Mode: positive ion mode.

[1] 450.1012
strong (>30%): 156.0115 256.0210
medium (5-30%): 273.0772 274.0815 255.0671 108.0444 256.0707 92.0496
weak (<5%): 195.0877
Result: Low-mass fragments fit 108.0444 C6H6NO+, 92.0496 C6H6N+. Eluted at 8.4 min.

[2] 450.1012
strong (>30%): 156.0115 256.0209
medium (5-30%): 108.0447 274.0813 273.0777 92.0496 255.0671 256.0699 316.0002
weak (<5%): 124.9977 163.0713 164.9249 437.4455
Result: Low-mass fragments fit 108.0447 C6H6NO+, 92.0496 C6H6N+. Eluted at 8.8 min.

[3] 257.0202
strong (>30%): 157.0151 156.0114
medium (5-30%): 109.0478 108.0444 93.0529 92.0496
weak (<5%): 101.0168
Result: No confident match or formula. Eluted at 9.2 min.

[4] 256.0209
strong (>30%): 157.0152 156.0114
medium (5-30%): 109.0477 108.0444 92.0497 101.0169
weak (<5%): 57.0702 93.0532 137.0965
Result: C9H9N3O2S2, seen as [M+H]+; assigned to Sulfathiazole, Nc1ccc(S(=O)(=O)Nc2nccs2)cc1. Eluted at 13.5 min.

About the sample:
Run type: pooled QC
Method: laboratory 24
Dataset: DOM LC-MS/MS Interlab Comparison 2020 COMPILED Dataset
